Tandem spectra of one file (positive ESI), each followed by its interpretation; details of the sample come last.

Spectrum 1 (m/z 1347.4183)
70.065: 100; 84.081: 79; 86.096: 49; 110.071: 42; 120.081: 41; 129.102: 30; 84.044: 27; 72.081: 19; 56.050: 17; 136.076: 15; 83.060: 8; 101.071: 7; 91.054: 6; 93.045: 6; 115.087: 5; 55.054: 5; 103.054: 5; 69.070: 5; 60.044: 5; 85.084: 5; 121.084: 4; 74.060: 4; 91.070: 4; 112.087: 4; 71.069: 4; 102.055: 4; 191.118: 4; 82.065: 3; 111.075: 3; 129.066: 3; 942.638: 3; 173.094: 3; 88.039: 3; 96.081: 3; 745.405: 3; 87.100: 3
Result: Low-mass fragments fit 136.076 C8H10NO+, 115.087 C5H11N2O+, 110.071 C5H8N3+, 103.054 C8H7+, 101.071 C4H9N2O+, 93.045 C5H5N2+, 91.054 C7H7+, 86.096 C5H12N+, 84.081 C5H10N+, 84.044 C4H6NO+, 83.060 C4H7N2+, 72.081 C4H10N+, 70.065 C4H8N+, 69.070 C5H9+, 56.050 C3H6N+, 55.054 C4H7+. Often a marker: 136.076 (tyrosine immonium), 110.071 (histidine immonium), 86.096 (leucine or isoleucine immonium); isomers are possible. It comes off at 5.5 min.

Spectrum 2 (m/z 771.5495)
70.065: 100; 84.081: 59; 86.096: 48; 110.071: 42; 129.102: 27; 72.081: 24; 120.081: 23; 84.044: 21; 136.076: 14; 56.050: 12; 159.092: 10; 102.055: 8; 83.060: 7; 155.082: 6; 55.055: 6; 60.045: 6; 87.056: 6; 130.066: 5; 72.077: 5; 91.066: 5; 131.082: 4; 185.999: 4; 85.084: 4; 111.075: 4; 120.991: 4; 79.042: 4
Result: Low-mass fragments fit 159.092 C10H11N2+, 155.082 C7H11N2O2+, 136.076 C8H10NO+, 110.071 C5H8N3+, 102.055 C4H8NO2+, 87.056 C3H7N2O+, 86.096 C5H12N+, 84.081 C5H10N+, 84.044 C4H6NO+, 83.060 C4H7N2+, 72.081 C4H10N+, 70.065 C4H8N+, 60.045 C2H6NO+, 56.050 C3H6N+, 55.055 C4H7+. Often a marker: 110.071 (histidine immonium), 86.096 (leucine or isoleucine immonium), 84.081 (lysine or pipecolate immonium); isomers are possible. It comes off at 5.5 min.

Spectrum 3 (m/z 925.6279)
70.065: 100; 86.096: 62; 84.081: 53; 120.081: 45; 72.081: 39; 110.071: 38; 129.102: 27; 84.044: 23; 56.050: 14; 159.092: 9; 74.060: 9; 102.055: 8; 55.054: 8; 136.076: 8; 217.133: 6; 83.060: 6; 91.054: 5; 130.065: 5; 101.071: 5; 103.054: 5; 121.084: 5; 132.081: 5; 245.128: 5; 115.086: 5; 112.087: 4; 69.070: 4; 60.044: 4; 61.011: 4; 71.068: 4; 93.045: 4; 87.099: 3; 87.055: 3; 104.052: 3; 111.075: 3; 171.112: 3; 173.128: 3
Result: Low-mass fragments fit 159.092 C10H11N2+, 136.076 C8H10NO+, 130.065 C9H8N+, 110.071 C5H8N3+, 103.054 C8H7+, 102.055 C4H8NO2+, 101.071 C4H9N2O+, 91.054 C7H7+, 86.096 C5H12N+, 84.081 C5H10N+, 84.044 C4H6NO+, 83.060 C4H7N2+, 74.060 C3H8NO+, 72.081 C4H10N+, 70.065 C4H8N+, 56.050 C3H6N+, 55.054 C4H7+. Often a marker: 110.071 (histidine immonium), 86.096 (leucine or isoleucine immonium), 84.081 (lysine or pipecolate immonium); isomers are possible. It comes off at 5.5 min.

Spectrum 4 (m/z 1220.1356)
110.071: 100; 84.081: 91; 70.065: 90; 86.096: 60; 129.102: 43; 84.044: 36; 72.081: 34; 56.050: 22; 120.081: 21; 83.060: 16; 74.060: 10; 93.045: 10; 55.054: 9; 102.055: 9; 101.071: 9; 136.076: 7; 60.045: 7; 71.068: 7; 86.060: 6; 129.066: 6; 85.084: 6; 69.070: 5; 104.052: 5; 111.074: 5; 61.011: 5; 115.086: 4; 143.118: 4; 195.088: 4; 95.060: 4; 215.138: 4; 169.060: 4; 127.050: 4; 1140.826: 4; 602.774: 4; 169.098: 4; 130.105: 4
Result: Low-mass fragments fit 136.076 C8H10NO+, 129.066 C5H9N2O2+, 110.071 C5H8N3+, 102.055 C4H8NO2+, 101.071 C4H9N2O+, 93.045 C5H5N2+, 86.096 C5H12N+, 86.060 C4H8NO+, 84.081 C5H10N+, 84.044 C4H6NO+, 83.060 C4H7N2+, 74.060 C3H8NO+, 72.081 C4H10N+, 70.065 C4H8N+, 69.070 C5H9+, 60.045 C2H6NO+, 56.050 C3H6N+, 55.054 C4H7+. Often a marker: 110.071 (histidine immonium), 86.096 (leucine or isoleucine immonium), 84.081 (lysine or pipecolate immonium); isomers are possible. It comes off at 5.5 min.

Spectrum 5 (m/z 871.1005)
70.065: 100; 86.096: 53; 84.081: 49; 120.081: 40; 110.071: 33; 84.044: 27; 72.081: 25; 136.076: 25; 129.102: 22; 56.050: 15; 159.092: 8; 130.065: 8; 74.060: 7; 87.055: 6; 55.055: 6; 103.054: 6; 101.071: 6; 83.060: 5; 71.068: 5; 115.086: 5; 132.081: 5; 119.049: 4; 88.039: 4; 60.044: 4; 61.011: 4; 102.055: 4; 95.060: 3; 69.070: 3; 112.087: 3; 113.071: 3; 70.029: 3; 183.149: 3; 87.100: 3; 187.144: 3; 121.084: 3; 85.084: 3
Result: Low-mass fragments fit 159.092 C10H11N2+, 136.076 C8H10NO+, 130.065 C9H8N+, 110.071 C5H8N3+, 103.054 C8H7+, 101.071 C4H9N2O+, 87.055 C3H7N2O+, 86.096 C5H12N+, 84.081 C5H10N+, 84.044 C4H6NO+, 83.060 C4H7N2+, 74.060 C3H8NO+, 72.081 C4H10N+, 70.065 C4H8N+, 56.050 C3H6N+, 55.055 C4H7+. Often a marker: 136.076 (tyrosine immonium), 110.071 (histidine immonium), 86.096 (leucine or isoleucine immonium); isomers are possible. It comes off at 5.5 min.

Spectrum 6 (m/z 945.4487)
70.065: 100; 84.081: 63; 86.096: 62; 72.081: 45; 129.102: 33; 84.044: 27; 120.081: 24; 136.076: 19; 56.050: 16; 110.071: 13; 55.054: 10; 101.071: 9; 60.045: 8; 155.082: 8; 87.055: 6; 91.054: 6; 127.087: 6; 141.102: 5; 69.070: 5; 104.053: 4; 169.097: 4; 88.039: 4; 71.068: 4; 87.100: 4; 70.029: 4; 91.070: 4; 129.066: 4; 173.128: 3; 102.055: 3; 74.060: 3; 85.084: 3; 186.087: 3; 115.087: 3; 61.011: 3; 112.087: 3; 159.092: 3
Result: Low-mass fragments fit 155.082 C7H11N2O2+, 141.102 C7H13N2O+, 136.076 C8H10NO+, 127.087 C6H11N2O+, 110.071 C5H8N3+, 101.071 C4H9N2O+, 91.054 C7H7+, 87.055 C3H7N2O+, 86.096 C5H12N+, 84.081 C5H10N+, 84.044 C4H6NO+, 72.081 C4H10N+, 70.065 C4H8N+, 60.045 C2H6NO+, 56.050 C3H6N+, 55.054 C4H7+. Often a marker: 136.076 (tyrosine immonium), 86.096 (leucine or isoleucine immonium), 84.081 (lysine or pipecolate immonium); isomers are possible. It comes off at 5.5 min.

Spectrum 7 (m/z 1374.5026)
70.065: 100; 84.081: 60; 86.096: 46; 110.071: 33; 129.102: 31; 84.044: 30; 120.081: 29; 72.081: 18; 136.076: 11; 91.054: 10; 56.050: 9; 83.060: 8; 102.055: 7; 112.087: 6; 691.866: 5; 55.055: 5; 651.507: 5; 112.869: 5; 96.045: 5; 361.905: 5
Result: Low-mass fragments fit 136.076 C8H10NO+, 112.087 C5H10N3+, 110.071 C5H8N3+, 102.055 C4H8NO2+, 91.054 C7H7+, 86.096 C5H12N+, 84.081 C5H10N+, 84.044 C4H6NO+, 83.060 C4H7N2+, 72.081 C4H10N+, 70.065 C4H8N+, 56.050 C3H6N+, 55.055 C4H7+. Often a marker: 110.071 (histidine immonium), 86.096 (leucine or isoleucine immonium), 84.081 (lysine or pipecolate immonium); isomers are possible. It comes off at 5.5 min.

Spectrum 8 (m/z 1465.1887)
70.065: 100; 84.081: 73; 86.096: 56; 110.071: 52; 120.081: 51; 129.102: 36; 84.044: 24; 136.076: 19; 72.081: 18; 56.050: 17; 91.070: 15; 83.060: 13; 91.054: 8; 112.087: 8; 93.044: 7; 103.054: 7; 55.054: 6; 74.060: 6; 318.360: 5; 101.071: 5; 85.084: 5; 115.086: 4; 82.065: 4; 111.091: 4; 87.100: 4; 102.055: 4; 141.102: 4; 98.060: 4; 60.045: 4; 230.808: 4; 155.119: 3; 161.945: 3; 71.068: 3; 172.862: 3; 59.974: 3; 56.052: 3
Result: Low-mass fragments fit 136.076 C8H10NO+, 112.087 C5H10N3+, 110.071 C5H8N3+, 103.054 C8H7+, 101.071 C4H9N2O+, 93.044 C5H5N2+, 91.054 C7H7+, 86.096 C5H12N+, 84.081 C5H10N+, 84.044 C4H6NO+, 83.060 C4H7N2+, 74.060 C3H8NO+, 72.081 C4H10N+, 70.065 C4H8N+, 56.050 C3H6N+, 55.054 C4H7+. Often a marker: 136.076 (tyrosine immonium), 110.071 (histidine immonium), 86.096 (leucine or isoleucine immonium); isomers are possible. It comes off at 5.5 min.

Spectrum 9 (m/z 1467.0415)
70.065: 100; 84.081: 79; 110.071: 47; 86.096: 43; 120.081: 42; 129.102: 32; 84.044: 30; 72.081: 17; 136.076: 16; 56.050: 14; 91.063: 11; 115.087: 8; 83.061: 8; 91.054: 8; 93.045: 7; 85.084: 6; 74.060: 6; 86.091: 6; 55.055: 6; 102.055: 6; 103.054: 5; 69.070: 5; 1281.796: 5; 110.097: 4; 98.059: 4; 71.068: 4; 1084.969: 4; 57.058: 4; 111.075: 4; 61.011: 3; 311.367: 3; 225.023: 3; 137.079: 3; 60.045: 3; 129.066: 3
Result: Low-mass fragments fit 136.076 C8H10NO+, 115.087 C5H11N2O+, 110.071 C5H8N3+, 103.054 C8H7+, 102.055 C4H8NO2+, 93.045 C5H5N2+, 91.054 C7H7+, 86.096 C5H12N+, 84.081 C5H10N+, 84.044 C4H6NO+, 83.061 C4H7N2+, 74.060 C3H8NO+, 72.081 C4H10N+, 70.065 C4H8N+, 56.050 C3H6N+, 55.055 C4H7+. Often a marker: 136.076 (tyrosine immonium), 110.071 (histidine immonium), 86.096 (leucine or isoleucine immonium); isomers are possible. It comes off at 5.5 min.

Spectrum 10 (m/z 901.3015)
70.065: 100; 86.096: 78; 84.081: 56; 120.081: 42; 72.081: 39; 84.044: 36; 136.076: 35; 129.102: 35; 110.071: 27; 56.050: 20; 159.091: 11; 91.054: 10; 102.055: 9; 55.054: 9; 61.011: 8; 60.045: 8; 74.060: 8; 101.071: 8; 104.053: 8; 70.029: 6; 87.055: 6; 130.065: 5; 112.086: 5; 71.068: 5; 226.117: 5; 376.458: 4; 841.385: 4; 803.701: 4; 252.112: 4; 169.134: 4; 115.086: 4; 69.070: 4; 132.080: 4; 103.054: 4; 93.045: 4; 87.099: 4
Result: Low-mass fragments fit 159.091 C10H11N2+, 136.076 C8H10NO+, 130.065 C9H8N+, 112.086 C5H10N3+, 110.071 C5H8N3+, 102.055 C4H8NO2+, 101.071 C4H9N2O+, 91.054 C7H7+, 87.055 C3H7N2O+, 86.096 C5H12N+, 84.081 C5H10N+, 84.044 C4H6NO+, 74.060 C3H8NO+, 72.081 C4H10N+, 70.065 C4H8N+, 70.029 C3H4NO+, 60.045 C2H6NO+, 56.050 C3H6N+, 55.054 C4H7+. Often a marker: 136.076 (tyrosine immonium), 110.071 (histidine immonium), 86.096 (leucine or isoleucine immonium); isomers are possible. It comes off at 5.5 min.

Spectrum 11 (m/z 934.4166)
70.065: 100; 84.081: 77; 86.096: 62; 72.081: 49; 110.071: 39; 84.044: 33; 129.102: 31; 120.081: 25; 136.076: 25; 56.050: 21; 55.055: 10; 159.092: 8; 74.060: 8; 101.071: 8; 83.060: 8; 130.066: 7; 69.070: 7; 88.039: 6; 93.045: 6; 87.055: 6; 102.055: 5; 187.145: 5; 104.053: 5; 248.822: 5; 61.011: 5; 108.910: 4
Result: Low-mass fragments fit 159.092 C10H11N2+, 136.076 C8H10NO+, 110.071 C5H8N3+, 102.055 C4H8NO2+, 101.071 C4H9N2O+, 93.045 C5H5N2+, 88.039 C3H6NO2+, 87.055 C3H7N2O+, 86.096 C5H12N+, 84.081 C5H10N+, 84.044 C4H6NO+, 83.060 C4H7N2+, 74.060 C3H8NO+, 72.081 C4H10N+, 70.065 C4H8N+, 69.070 C5H9+, 56.050 C3H6N+, 55.055 C4H7+. Often a marker: 136.076 (tyrosine immonium), 110.071 (histidine immonium), 86.096 (leucine or isoleucine immonium); isomers are possible. It comes off at 5.5 min.

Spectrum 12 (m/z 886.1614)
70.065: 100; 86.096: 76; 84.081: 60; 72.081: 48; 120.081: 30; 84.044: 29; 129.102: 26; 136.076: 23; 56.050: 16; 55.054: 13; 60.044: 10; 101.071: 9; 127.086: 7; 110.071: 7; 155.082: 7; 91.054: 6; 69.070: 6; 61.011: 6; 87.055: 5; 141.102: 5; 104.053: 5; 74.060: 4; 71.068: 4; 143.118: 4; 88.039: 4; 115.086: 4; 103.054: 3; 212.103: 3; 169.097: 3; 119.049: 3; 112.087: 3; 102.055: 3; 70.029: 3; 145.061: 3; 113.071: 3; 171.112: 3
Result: Low-mass fragments fit 155.082 C7H11N2O2+, 141.102 C7H13N2O+, 136.076 C8H10NO+, 127.086 C6H11N2O+, 110.071 C5H8N3+, 101.071 C4H9N2O+, 91.054 C7H7+, 87.055 C3H7N2O+, 86.096 C5H12N+, 84.081 C5H10N+, 84.044 C4H6NO+, 72.081 C4H10N+, 70.065 C4H8N+, 69.070 C5H9+, 60.044 C2H6NO+, 56.050 C3H6N+, 55.054 C4H7+. Often a marker: 136.076 (tyrosine immonium), 86.096 (leucine or isoleucine immonium), 84.081 (lysine or pipecolate immonium); isomers are possible. It comes off at 5.6 min.

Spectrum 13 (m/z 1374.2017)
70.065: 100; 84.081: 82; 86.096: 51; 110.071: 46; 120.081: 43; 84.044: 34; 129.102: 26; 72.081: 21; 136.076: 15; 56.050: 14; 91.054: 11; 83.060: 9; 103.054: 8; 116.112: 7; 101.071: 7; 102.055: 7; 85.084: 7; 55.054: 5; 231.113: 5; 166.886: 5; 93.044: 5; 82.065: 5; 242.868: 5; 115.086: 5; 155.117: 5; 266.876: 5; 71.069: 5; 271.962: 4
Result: Low-mass fragments fit 136.076 C8H10NO+, 110.071 C5H8N3+, 103.054 C8H7+, 102.055 C4H8NO2+, 101.071 C4H9N2O+, 91.054 C7H7+, 86.096 C5H12N+, 84.081 C5H10N+, 84.044 C4H6NO+, 83.060 C4H7N2+, 72.081 C4H10N+, 70.065 C4H8N+, 56.050 C3H6N+, 55.054 C4H7+. Often a marker: 136.076 (tyrosine immonium), 110.071 (histidine immonium), 86.096 (leucine or isoleucine immonium); isomers are possible. It comes off at 5.6 min.

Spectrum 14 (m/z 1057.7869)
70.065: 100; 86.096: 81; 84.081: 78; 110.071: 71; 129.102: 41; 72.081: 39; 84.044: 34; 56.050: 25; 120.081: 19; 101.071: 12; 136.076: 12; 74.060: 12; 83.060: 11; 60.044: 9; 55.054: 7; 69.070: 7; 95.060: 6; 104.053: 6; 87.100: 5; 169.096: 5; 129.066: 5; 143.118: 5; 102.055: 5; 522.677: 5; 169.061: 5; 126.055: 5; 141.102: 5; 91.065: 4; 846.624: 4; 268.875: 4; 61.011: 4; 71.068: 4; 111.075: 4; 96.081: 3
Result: Low-mass fragments fit 143.118 C7H15N2O+, 136.076 C8H10NO+, 129.066 C5H9N2O2+, 110.071 C5H8N3+, 101.071 C4H9N2O+, 95.060 C5H7N2+, 86.096 C5H12N+, 84.081 C5H10N+, 84.044 C4H6NO+, 83.060 C4H7N2+, 74.060 C3H8NO+, 72.081 C4H10N+, 70.065 C4H8N+, 69.070 C5H9+, 60.044 C2H6NO+, 56.050 C3H6N+, 55.054 C4H7+. Often a marker: 110.071 (histidine immonium), 86.096 (leucine or isoleucine immonium), 84.081 (lysine or pipecolate immonium); isomers are possible. It comes off at 5.6 min.

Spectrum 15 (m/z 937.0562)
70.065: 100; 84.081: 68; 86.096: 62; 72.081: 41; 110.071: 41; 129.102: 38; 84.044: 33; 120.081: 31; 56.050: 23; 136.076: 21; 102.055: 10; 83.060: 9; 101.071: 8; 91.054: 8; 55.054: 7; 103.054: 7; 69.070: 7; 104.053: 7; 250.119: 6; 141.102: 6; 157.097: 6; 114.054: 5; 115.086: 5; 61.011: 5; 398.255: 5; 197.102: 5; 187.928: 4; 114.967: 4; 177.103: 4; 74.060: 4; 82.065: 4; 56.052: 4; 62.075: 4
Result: Low-mass fragments fit 157.097 C7H13N2O2+, 136.076 C8H10NO+, 115.086 C5H11N2O+, 114.054 C5H8NO2+, 110.071 C5H8N3+, 103.054 C8H7+, 102.055 C4H8NO2+, 101.071 C4H9N2O+, 91.054 C7H7+, 86.096 C5H12N+, 84.081 C5H10N+, 84.044 C4H6NO+, 83.060 C4H7N2+, 72.081 C4H10N+, 70.065 C4H8N+, 69.070 C5H9+, 56.050 C3H6N+, 55.054 C4H7+. Often a marker: 136.076 (tyrosine immonium), 110.071 (histidine immonium), 86.096 (leucine or isoleucine immonium); isomers are possible. It comes off at 5.6 min.

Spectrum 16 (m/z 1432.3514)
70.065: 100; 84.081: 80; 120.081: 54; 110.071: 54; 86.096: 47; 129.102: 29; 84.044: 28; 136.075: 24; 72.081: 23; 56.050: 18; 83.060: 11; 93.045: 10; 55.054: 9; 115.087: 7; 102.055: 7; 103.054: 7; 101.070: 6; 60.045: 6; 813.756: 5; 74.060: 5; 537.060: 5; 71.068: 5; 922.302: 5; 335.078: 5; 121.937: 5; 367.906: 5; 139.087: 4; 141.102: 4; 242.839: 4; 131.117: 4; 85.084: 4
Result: Low-mass fragments fit 115.087 C5H11N2O+, 110.071 C5H8N3+, 103.054 C8H7+, 102.055 C4H8NO2+, 101.070 C4H9N2O+, 93.045 C5H5N2+, 86.096 C5H12N+, 84.081 C5H10N+, 84.044 C4H6NO+, 83.060 C4H7N2+, 74.060 C3H8NO+, 72.081 C4H10N+, 70.065 C4H8N+, 60.045 C2H6NO+, 56.050 C3H6N+, 55.054 C4H7+. Often a marker: 110.071 (histidine immonium), 86.096 (leucine or isoleucine immonium), 84.081 (lysine or pipecolate immonium); isomers are possible. It comes off at 5.6 min.

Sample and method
Organism or sample type: Mus musculus
Mass spectrometer: Q Exactive
This injection: extract: 70% methanol; material: liver
Title: BAAT knockout mouse metabolome
